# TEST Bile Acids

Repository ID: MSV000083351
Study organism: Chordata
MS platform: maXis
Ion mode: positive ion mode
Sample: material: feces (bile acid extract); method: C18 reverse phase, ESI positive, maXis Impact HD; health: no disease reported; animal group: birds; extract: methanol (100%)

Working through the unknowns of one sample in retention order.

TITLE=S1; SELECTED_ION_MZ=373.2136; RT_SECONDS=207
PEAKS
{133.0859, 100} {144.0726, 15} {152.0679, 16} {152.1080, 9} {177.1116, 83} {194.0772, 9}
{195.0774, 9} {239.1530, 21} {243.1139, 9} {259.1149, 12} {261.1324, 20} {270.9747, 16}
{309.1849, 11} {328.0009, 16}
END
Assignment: Fragments with one fitting formula: 133.0859 C6H13O3+. Ranked ion formulas (unconfirmed): C19H34O5P+ (36% of fragment height).

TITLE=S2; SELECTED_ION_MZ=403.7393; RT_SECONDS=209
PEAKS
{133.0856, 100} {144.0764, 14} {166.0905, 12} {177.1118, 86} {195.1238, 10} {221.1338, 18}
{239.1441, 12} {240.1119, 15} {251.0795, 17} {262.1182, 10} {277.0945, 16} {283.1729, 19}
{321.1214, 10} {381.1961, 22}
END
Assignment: Fragments with one fitting formula: 144.0764 C5H10N3O2+, 133.0856 C6H13O3+.

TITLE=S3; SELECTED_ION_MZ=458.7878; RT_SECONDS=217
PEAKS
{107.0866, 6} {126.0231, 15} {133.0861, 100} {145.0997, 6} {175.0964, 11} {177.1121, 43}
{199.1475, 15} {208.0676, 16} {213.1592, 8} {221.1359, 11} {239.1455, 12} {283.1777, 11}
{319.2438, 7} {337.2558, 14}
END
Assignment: Fragments with one fitting formula: 133.0861 C6H13O3+.

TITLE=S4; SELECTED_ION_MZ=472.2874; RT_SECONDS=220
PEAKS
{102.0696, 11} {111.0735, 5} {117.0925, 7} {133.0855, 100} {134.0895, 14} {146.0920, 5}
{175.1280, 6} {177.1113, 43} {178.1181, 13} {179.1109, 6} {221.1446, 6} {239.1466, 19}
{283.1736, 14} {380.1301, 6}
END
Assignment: Fragments with one fitting formula: 146.0920 C5H12N3O2+, 133.0855 C6H13O3+.

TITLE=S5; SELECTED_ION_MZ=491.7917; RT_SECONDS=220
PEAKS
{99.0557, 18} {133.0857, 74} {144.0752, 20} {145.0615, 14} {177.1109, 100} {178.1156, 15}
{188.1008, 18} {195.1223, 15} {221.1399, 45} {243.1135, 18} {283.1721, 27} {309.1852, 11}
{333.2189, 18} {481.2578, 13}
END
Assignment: Fragments with one fitting formula: 133.0857 C6H13O3+, 99.0557 C4H7N2O+.

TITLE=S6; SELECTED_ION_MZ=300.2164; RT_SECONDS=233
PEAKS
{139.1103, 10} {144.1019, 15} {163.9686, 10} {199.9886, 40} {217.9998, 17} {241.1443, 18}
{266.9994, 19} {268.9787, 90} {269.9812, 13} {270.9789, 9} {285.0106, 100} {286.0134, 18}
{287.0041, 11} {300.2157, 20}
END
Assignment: Fragments with one fitting formula: 144.1019 C7H14NO2+.

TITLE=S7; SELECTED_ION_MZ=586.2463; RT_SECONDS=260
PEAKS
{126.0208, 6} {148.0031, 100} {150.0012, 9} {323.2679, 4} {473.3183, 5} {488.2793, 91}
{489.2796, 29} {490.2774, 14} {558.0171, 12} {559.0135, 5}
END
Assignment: [M+Na]+ of C26H45NO8S2; best candidate, uncertain: taurolithocholate sulfate, CC(CCC(=O)NCCS(=O)(=O)O)C1CCC2C3CCC4CC(OS(=O)(=O)O)CCC4(C)C3CCC12C. Estimated probability 0.70.
Annotated peaks: 126.0208 C2H8NO3S+ | 488.2793 C26H43NNaO4S+ (loss of H2O4S) | 490.2774 C25H41NNaO7+ (loss of CH4OS2)
Candidates for C26H45NO8S2 [M+Na]+, with the chance of each: 70% taurolithocholate sulfate, CC(CCC(=O)NCCS(=O)(=O)O)C1CCC2C3CCC4CC(OS(=O)(=O)O)CCC4(C)C3CCC12C | 30% none of these

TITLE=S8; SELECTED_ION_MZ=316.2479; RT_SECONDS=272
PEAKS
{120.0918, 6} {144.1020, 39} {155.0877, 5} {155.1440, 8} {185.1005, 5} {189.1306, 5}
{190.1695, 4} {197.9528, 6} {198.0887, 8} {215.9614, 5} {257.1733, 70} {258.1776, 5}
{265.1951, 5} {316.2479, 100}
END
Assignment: Neutral losses: C3H9N to 257.1733. Fragments with one fitting formula: 144.1020 C7H14NO2+.

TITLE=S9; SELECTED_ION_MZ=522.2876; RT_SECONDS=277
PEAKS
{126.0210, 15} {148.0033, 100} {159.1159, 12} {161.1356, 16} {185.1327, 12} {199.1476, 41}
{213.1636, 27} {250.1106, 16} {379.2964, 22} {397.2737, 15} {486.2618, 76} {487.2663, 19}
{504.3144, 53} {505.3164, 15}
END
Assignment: C26H45NNaO6S+; most likely C26H45NO6S as [M+Na]+. No structure assigned. This scan alone may not settle the call. Estimated probability 0.76.
Annotated peaks: 126.0210 C2H8NO3S+ | 159.1159 C12H15+ | 161.1356 C9H21S+ | 185.1327 C14H17+ | 199.1476 C15H19+ | 213.1636 C16H21+ | 250.1106 C10H20NO4S+ | 379.2964 C25H40NaO+ | 397.2737 C21H42NaO3S+
Candidates for C26H45NO6S [M+Na]+, with the chance of each: 15% Taurodeoxycholic acid, CC(CCC(=O)NCCS(=O)(=O)O)C1CCC2C3CCC4CC(O)CCC4(C)C3CC(O)C12C | 10% CC(CCC(=O)NCCS(=O)(=O)O)C1CCC2C1C(C)CC1C2C(O)CC2CC(O)CCC21C | 6% Taurochenodeoxycholic acid, CC(CCC(=O)NCCS(=O)(=O)O)C1CCC2C3C(O)CC4CC(O)CCC4(C)C3CCC12C | 69% none of these

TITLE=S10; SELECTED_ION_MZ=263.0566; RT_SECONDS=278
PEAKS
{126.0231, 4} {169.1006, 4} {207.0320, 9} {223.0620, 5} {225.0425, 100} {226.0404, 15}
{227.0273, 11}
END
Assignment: Likely siloxane background ion. Estimated probability 0.95.

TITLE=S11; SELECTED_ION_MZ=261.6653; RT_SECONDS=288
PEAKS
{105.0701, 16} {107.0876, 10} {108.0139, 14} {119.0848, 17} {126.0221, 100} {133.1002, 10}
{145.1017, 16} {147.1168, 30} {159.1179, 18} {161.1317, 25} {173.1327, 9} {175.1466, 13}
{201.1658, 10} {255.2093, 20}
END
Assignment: Unknown.

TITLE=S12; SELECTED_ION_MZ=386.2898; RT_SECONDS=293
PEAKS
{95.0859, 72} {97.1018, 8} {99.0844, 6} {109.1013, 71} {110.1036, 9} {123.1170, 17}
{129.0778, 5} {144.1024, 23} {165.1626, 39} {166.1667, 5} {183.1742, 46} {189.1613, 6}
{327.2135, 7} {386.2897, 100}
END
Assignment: C21H40NO5+; most likely C21H39NO5 as [M+H]+. No structure assigned. Estimated probability 0.83.
Annotated peaks: 95.0859 C7H11+ | 97.1018 C7H13+ | 109.1013 C8H13+ | 123.1170 C9H15+ | 144.1024 C7H14NO2+ | 165.1626 C12H21+ | 183.1742 C12H23O+ | 386.2897 C21H40NO5+ (precursor)

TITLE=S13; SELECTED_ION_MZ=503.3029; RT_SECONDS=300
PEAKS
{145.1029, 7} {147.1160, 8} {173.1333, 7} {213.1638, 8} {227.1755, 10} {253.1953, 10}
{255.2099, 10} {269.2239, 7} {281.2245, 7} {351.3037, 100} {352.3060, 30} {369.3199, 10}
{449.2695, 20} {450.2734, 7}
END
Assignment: Ion formula C26H47O7S+; adduct and structure open. Another ion of the same compound would help confirm this. Much of the strong signal is not assigned to this ion.

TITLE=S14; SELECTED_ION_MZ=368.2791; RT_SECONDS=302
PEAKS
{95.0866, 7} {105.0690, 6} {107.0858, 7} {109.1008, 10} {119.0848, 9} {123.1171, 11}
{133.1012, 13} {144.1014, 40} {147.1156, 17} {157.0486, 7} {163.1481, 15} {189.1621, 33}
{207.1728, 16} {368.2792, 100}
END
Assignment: Fragments with one fitting formula: 163.1481 C12H19+, 144.1014 C7H14NO2+, 133.1012 C10H13+, 123.1171 C9H15+, 119.0848 C9H11+, 109.1008 C8H13+, 107.0858 C8H11+.

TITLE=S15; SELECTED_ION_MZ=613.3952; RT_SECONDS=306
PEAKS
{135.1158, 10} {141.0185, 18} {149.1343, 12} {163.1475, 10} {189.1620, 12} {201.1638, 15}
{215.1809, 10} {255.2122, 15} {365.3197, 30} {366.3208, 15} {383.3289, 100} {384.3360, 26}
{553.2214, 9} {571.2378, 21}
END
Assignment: Ion formula C33H57O10+; adduct and structure open. This scan alone may not settle the call.

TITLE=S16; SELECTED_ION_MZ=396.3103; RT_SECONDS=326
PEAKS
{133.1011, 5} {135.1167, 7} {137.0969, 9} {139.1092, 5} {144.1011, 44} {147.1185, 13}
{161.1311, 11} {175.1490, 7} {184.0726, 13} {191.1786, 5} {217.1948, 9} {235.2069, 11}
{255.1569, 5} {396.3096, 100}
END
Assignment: Fragments with one fitting formula: 135.1167 C10H15+, 133.1011 C10H13+.

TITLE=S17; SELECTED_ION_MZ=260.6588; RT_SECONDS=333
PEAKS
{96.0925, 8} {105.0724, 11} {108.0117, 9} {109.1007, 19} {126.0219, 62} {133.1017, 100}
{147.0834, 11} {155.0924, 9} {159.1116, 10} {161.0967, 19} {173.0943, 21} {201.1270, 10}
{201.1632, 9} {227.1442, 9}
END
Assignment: No annotation.

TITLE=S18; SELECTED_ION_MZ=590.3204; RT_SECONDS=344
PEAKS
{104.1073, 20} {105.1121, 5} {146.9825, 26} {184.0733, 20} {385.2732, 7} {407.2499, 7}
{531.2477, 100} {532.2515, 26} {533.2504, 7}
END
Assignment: A weak lead: LPC 22:6, C30H50NO7P, [M+Na]+. Estimated probability 0.61.
Annotated peaks: 104.1073 C5H14NO+ | 146.9825 C2H5NaO4P+ | 385.2732 C25H37O3+ | 531.2477 C27H41NaO7P+ (loss of C3H9N)

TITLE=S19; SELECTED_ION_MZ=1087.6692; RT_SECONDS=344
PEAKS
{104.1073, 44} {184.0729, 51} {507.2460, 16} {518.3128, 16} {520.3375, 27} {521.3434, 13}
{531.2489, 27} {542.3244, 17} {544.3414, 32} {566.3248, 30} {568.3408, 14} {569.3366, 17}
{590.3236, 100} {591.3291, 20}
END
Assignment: Tentative composition C56H101N2O14P2+. Another ion of the same compound would help confirm this. Much of the strong signal is not assigned to this ion.

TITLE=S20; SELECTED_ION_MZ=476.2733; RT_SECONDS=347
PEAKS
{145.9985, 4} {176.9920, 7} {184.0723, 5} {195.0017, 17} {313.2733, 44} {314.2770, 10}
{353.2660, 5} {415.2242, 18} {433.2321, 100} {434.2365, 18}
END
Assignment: A weak lead: LPE 16:0, C21H44NO7P, [M+Na]+. Estimated probability 0.60.
Annotated peaks: 145.9985 C2H6NNaO3P+ | 176.9920 C3H7NaO5P+ | 195.0017 C3H9NaO6P+ | 313.2733 C19H37O3+ | 353.2660 C19H38NaO4+ | 433.2321 C19H39NaO7P+ (loss of C2H5N)

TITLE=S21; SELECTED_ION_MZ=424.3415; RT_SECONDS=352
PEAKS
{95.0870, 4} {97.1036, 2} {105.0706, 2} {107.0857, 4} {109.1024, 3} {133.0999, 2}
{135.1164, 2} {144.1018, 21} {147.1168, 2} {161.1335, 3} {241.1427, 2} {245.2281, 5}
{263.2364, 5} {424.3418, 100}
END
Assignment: Tentative composition C25H46NO4+. The call may need more than this one scan. Estimated probability 0.52.
Annotated peaks: 105.0706 C8H9+ | 107.0857 C8H11+ | 135.1164 C10H15+ | 147.1168 C11H15+ | 241.1427 C13H21O4+ | 263.2364 C18H31O+ | 424.3418 C25H46NO4+ (precursor)

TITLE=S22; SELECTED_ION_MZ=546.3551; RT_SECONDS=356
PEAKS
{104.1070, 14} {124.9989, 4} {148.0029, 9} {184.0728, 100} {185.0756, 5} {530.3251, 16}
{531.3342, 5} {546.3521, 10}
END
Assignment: Probably LPC 20:3, C28H52NO7P, as [M+H]+. Estimated probability 0.70.
Annotated peaks: 104.1070 C5H14NO+ | 124.9989 C2H6O4P+ | 184.0728 C5H15NO4P+ | 546.3521 C28H53NO7P+ (precursor)

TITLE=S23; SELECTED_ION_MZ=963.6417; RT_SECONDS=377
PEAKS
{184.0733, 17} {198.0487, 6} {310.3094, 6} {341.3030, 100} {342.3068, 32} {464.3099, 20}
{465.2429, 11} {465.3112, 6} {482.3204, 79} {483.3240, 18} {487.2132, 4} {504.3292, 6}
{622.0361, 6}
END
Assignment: Ion formula C46H97N2O14P2+; adduct and structure open.

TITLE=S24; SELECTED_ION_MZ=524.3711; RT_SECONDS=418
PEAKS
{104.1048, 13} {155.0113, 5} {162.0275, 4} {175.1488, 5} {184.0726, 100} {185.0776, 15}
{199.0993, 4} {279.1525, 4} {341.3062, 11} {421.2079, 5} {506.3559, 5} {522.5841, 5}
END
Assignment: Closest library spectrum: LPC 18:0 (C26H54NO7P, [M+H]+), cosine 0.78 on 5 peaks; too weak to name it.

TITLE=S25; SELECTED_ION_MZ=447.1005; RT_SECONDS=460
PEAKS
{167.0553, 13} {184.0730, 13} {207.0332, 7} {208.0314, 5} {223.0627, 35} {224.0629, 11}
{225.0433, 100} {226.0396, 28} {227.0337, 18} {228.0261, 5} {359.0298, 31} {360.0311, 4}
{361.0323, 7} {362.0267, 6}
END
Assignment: Likely siloxane background ion. Estimated probability 0.95.

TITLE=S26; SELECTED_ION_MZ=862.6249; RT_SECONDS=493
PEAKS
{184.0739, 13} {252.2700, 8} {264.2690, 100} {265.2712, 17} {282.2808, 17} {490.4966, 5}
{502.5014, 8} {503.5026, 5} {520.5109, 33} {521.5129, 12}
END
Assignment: Tentative composition C46H88NO13+. The call may need more than this one scan. Estimated probability 0.60.
Annotated peaks: 264.2690 C18H34N+ | 490.4966 C33H64NO+

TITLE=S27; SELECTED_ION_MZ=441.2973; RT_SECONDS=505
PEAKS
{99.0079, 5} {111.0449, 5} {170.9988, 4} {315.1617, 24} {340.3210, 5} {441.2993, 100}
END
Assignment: Tentative composition C26H42NaO4+.

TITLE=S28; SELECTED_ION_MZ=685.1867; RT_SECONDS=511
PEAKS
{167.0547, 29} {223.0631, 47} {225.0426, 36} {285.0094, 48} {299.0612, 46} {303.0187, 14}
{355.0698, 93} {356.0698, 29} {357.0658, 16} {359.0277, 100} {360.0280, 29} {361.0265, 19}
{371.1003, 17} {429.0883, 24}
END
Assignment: Likely siloxane background ion. Estimated probability 0.95.

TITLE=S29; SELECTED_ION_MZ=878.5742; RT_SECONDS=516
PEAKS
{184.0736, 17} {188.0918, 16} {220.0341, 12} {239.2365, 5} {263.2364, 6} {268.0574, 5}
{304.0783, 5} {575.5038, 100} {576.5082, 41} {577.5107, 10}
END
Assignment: [M+H]+ of C45H84NO13P; a weak lead is CCCCCC=CCC=CCCCCCCCC(=O)OC(COC(=O)CCCCCCCCCCCCCCC)COP(=O)(O)OCCNCC1(O)OCC(O)C(O)C1O or something close to it. Estimated probability 0.59.
Annotated peaks: 184.0736 C5H15NO4P+ | 188.0918 C8H14NO4+ | 239.2365 C16H31O+ | 263.2364 C18H31O+ | 268.0574 C8H15NO7P+ | 304.0783 C8H19NO9P+ | 575.5038 C37H67O4+
Candidates for C45H84NO13P [M+H]+, with the chance of each: 59% CCCCCC=CCC=CCCCCCCCC(=O)OC(COC(=O)CCCCCCCCCCCCCCC)COP(=O)(O)OCCNCC1(O)OCC(O)C(O)C1O | 41% none of these
